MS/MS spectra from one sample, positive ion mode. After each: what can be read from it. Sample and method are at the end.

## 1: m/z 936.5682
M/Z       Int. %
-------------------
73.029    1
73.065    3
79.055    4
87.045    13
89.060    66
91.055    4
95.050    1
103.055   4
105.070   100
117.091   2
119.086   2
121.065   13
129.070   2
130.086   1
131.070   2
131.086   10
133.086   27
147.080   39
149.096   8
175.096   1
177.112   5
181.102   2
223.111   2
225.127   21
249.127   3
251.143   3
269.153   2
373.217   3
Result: Best ion formula, uncertain: C50H82NO15+. It comes off at 599 s.
Assigned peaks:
- 87.045 C4H7O2+
- 89.060 C4H9O2+
- 91.055 C7H7+
- 105.070 C8H9+
- 121.065 C8H9O+
- 131.086 C10H11+
- 133.086 C6H13O3+
- 147.080 C10H11O+
- 149.096 C10H13O+
- 177.112 C8H17O4+
- 225.127 C16H17O+

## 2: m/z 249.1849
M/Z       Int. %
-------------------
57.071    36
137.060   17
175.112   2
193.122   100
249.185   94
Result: Likely 3',5'-Bis(tert-butyl)-4'-hydroxyacetophenone, CC(=O)c1cc(C(C)(C)C)c(O)c(C(C)(C)C)c1 (C16H24O2, [M+H]+). It comes off at 598 s.
Structure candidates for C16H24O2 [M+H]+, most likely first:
- 3',5'-Bis(tert-butyl)-4'-hydroxyacetophenone, CC(=O)c1cc(C(C)(C)C)c(O)c(C(C)(C)C)c1 0.76
- 1-(3,5-ditert-butyl-2-hydroxyphenyl)ethanone, CC(=O)c1cc(C(C)(C)C)cc(C(C)(C)C)c1O 0.03
- 7-tert-butyl-2,2,8-trimethyl-3,4-dihydrochromen-6-ol, Cc1c2c(cc(O)c1C(C)(C)C)CCC(C)(C)O2 0.03
- none of these 0.18
Assigned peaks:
- 57.071 C4H9+ (loss of C12H16O2)
- 137.060 C8H9O2+ (loss of C8H16)
- 193.122 C12H17O2+ (loss of C4H8)
- 249.185 C16H25O2+ precursor

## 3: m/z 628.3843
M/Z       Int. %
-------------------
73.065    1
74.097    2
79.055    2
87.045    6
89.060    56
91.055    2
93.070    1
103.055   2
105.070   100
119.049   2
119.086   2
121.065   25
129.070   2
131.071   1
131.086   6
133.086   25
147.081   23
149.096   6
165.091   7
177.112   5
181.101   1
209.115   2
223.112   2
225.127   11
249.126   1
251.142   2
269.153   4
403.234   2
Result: Best ion formula, uncertain: C36H54NO8+. A better scan would help confirm this. It comes off at 606 s.
Assigned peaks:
- 87.045 C4H7O2+
- 105.070 C8H9+
- 121.065 C8H9O+
- 131.086 C10H11+
- 147.081 C10H11O+
- 149.096 C10H13O+
- 165.091 C10H13O2+
- 225.127 C16H17O+

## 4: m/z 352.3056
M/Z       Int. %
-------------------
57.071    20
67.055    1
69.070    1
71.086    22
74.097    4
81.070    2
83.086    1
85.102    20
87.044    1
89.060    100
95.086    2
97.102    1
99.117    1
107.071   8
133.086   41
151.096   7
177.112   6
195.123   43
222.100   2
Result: [M+NH4]+ of C18H38O5; a weak lead is 2-[2-[2-(2-decoxyethoxy)ethoxy]ethoxy]ethanol, CCCCCCCCCCOCCOCCOCCOCCO or something close to it. Class: Organooxygen compounds. It comes off at 595 s.
Structure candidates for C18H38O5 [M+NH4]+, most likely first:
- 2-[2-[2-(2-decoxyethoxy)ethoxy]ethoxy]ethanol, CCCCCCCCCCOCCOCCOCCOCCO 0.58
- 2-[2-[2-[2-(8-methylnonoxy)ethoxy]ethoxy]ethoxy]ethanol, CC(C)CCCCCCCOCCOCCOCCOCCO 0.08
- none of these 0.34
Assigned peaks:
- 57.071 C4H9+
- 71.086 C5H11+
- 85.102 C6H13+
- 107.071 C4H11O3+
- 151.096 C6H15O4+
- 195.123 C8H19O5+ (loss of C10H23N)

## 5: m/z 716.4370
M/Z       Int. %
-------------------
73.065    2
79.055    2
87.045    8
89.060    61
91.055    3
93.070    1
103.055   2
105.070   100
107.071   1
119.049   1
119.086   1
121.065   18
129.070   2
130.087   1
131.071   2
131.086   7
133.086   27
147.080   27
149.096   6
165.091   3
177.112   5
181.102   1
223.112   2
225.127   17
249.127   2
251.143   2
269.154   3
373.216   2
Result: Best ion formula, uncertain: C40H62NO10+. It comes off at 604 s.
Assigned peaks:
- 87.045 C4H7O2+
- 105.070 C8H9+
- 121.065 C8H9O+
- 131.086 C10H11+
- 147.080 C10H11O+
- 149.096 C10H13O+
- 225.127 C16H17O+

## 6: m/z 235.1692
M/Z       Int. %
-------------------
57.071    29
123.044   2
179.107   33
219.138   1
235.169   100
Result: Likely 3,5-Ditert-butyl-4-hydroxybenzaldehyde, CC(C)(C)c1cc(C=O)cc(C(C)(C)C)c1O (C15H22O2, [M+H]+). It comes off at 598 s.
Structure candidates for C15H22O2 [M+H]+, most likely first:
- 3,5-Ditert-butyl-4-hydroxybenzaldehyde, CC(C)(C)c1cc(C=O)cc(C(C)(C)C)c1O 0.88
- 3,5-Di-tert-butylsalicylaldehyde, CC(C)(C)c1cc(C=O)c(O)c(C(C)(C)C)c1 0.06
- none of these 0.06
Assigned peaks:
- 57.071 C4H9+ (loss of C11H14O2)
- 123.044 C7H7O2+ (loss of C8H16)
- 179.107 C11H15O2+ (loss of C4H8)
- 235.169 C15H23O2+ precursor

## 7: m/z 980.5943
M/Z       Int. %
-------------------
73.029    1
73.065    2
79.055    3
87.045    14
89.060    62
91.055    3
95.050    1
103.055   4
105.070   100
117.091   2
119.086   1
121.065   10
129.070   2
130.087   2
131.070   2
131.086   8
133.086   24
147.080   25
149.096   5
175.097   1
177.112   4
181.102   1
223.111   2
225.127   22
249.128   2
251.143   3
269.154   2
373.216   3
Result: Fragments with one fitting formula: 147.080 C10H11O+, 133.086 C6H13O3+, 131.086 C10H11+, 121.065 C8H9O+, 105.070 C8H9+, 89.060 C4H9O2+, 87.045 C4H7O2+. Often a marker: 133.086 (polyethylene glycol unit), 89.060 (polyethylene glycol unit); isomers are possible. No formula scored well. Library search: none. It comes off at 599 s.

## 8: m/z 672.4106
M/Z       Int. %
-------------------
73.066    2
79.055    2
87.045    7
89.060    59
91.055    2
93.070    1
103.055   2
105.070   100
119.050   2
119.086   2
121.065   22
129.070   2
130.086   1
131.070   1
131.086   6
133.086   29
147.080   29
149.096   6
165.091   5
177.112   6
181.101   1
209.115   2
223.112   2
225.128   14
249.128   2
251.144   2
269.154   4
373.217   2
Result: Formula candidates: C38H58NO9+ (score 0.78, explains 92%). If C38H58NO9+: peaks explained: 269.154 C18H21O2+, 225.128 C16H17O+, 165.091 C10H13O2+, 149.096 C10H13O+, 147.080 C10H11O+, 131.086 C10H11+, 121.065 C8H9O+, 105.070 C8H9+, 87.045 C4H7O2+. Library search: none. It comes off at 605 s.

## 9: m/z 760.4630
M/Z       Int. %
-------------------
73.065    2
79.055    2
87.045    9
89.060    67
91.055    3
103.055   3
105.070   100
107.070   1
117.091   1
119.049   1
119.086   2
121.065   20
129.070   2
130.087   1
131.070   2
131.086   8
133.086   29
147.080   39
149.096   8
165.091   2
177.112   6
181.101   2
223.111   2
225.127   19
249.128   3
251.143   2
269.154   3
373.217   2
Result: Fragments with one fitting formula: 149.096 C10H13O+, 147.080 C10H11O+, 133.086 C6H13O3+, 131.086 C10H11+, 121.065 C8H9O+, 105.070 C8H9+, 89.060 C4H9O2+, 87.045 C4H7O2+. Often a marker: 133.086 (polyethylene glycol unit), 89.060 (polyethylene glycol unit); isomers are possible. No formula scored well. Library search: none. It comes off at 603 s.

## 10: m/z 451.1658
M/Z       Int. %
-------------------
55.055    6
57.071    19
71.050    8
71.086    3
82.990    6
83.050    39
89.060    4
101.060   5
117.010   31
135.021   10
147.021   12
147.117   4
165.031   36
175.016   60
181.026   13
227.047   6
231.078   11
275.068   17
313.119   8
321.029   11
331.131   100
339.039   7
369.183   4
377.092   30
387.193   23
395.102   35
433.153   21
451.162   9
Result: Best ion formula, uncertain: C19H33O8P2+. It comes off at 605 s.
Assigned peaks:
- 55.055 C4H7+
- 57.071 C4H9+
- 71.050 C4H7O+
- 82.990 H4O3P+
- 83.050 C5H7O+
- 101.060 C5H9O2+
- 135.021 C4H8O3P+
- 147.021 C5H8O3P+
- 165.031 C5H10O4P+
- 175.016 C6H8O4P+
- 181.026 C5H10O5P+
- 227.047 C10H12O4P+
- 231.078 C10H16O4P+
- 339.039 C11H17O8P2+ (loss of C8H16)
- 377.092 C15H23O7P2+ (loss of C4H10O)
- 395.102 C15H25O8P2+ (loss of C4H8)
- 451.162 C19H33O8P2+ precursor

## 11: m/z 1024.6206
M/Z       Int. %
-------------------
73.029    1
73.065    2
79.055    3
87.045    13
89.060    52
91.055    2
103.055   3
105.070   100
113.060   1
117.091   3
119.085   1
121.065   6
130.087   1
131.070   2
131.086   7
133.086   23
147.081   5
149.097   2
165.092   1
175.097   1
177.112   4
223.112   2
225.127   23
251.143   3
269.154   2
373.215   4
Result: Fragments with one fitting formula: 133.086 C6H13O3+, 131.086 C10H11+, 121.065 C8H9O+, 105.070 C8H9+, 89.060 C4H9O2+, 87.045 C4H7O2+. Often a marker: 133.086 (polyethylene glycol unit), 89.060 (polyethylene glycol unit); isomers are possible. No formula scored well. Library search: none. It comes off at 599 s.

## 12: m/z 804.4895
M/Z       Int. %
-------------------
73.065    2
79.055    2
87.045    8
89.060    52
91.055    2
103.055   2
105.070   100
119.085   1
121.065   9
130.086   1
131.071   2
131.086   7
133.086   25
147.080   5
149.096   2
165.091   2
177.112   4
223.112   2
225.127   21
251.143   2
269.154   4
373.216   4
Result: C44H70NO12+; most likely C44H66O12 as [M+NH4]+. No structure assigned. It comes off at 604 s.
Assigned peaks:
- 87.045 C4H7O2+
- 105.070 C8H9+
- 121.065 C8H9O+
- 131.086 C10H11+
- 147.080 C10H11O+
- 225.127 C16H17O+
- 269.154 C18H21O2+

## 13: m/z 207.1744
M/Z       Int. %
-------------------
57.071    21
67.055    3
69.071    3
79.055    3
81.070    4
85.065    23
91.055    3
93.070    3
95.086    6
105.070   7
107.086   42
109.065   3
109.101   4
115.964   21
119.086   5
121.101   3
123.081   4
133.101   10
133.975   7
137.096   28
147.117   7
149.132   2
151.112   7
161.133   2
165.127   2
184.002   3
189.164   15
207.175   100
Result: C14H23O+; most likely C14H22O as [M+H]+. No structure assigned. It comes off at 605 s.
Assigned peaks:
- 57.071 C4H9+ (loss of C10H14O)
- 67.055 C5H7+ (loss of C9H16O)
- 69.071 C5H9+ (loss of C9H14O)
- 79.055 C6H7+ (loss of C8H16O)
- 81.070 C6H9+ (loss of C8H14O)
- 85.065 C5H9O+ (loss of C9H14)
- 91.055 C7H7+ (loss of C7H16O)
- 93.070 C7H9+ (loss of C7H14O)
- 95.086 C7H11+ (loss of C7H12O)
- 105.070 C8H9+ (loss of C6H14O)
- 107.086 C8H11+ (loss of C6H12O)
- 109.065 C7H9O+ (loss of C7H14)
- 109.101 C8H13+ (loss of C6H10O)
- 119.086 C9H11+ (loss of C5H12O)
- 121.101 C9H13+ (loss of C5H10O)
- 123.081 C8H11O+ (loss of C6H12)
- 133.101 C10H13+ (loss of C4H10O)
- 137.096 C9H13O+ (loss of C5H10)
- 147.117 C11H15+ (loss of C3H8O)
- 149.132 C11H17+ (loss of C3H6O)
- 151.112 C10H15O+ (loss of C4H8)
- 161.133 C12H17+ (loss of C2H6O)
- 165.127 C11H17O+ (loss of C3H6)
- 189.164 C14H21+ (loss of H2O)
- 207.175 C14H23O+ precursor

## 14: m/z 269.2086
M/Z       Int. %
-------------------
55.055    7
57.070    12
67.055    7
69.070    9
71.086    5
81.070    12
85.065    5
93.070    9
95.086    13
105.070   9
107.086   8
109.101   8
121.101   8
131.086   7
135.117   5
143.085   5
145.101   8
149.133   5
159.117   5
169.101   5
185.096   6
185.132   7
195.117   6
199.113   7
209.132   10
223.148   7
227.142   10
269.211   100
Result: Best ion formula, uncertain: C16H29O3+. It comes off at 596 s.
Assigned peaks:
- 55.055 C4H7+
- 57.070 C4H9+
- 67.055 C5H7+
- 69.070 C5H9+
- 71.086 C5H11+ (loss of C11H18O3)
- 81.070 C6H9+ (loss of C10H20O3)
- 85.065 C5H9O+ (loss of C11H20O2)
- 93.070 C7H9+ (loss of C9H20O3)
- 95.086 C7H11+ (loss of C9H18O3)
- 105.070 C8H9+ (loss of C8H20O3)
- 107.086 C8H11+ (loss of C8H18O3)
- 109.101 C8H13+ (loss of C8H16O3)
- 121.101 C9H13+ (loss of C7H16O3)
- 131.086 C10H11+ (loss of C6H18O3)
- 135.117 C10H15+ (loss of C6H14O3)
- 143.085 C11H11+ (loss of C5H18O3)
- 145.101 C11H13+ (loss of C5H16O3)
- 149.133 C11H17+ (loss of C5H12O3)
- 185.132 C14H17+ (loss of C2H12O3)
- 269.211 C16H29O3+ precursor

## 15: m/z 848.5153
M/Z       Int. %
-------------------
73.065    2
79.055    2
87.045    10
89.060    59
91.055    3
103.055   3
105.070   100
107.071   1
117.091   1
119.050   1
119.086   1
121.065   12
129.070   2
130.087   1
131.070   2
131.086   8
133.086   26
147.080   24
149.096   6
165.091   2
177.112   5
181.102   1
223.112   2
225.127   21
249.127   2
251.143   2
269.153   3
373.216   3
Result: C46H74NO13+; most likely C46H70O13 as [M+NH4]+. No structure assigned. It comes off at 602 s.
Structure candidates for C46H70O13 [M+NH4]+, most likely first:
- CC(OCCOCCOCCOCCOCCOCCOCCOCCOCCOCCOCCOCCOc1ccc(C(C)c2ccccc2)cc1)c1ccccc1 (in silico) 0.11
- none of these 0.89
Assigned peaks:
- 87.045 C4H7O2+
- 105.070 C8H9+
- 121.065 C8H9O+
- 131.086 C10H11+
- 147.080 C10H11O+
- 149.096 C10H13O+
- 225.127 C16H17O+

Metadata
Source given for the study: environmental samples
Mass spectrometer: Q Exactive HF
Preparation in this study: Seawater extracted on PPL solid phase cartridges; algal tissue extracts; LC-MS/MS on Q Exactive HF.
Material: seawater dissolved organic matter
Extract: PPL solid phase extraction
Setting: kelp forest site 2
Water position: Mid_water
Title: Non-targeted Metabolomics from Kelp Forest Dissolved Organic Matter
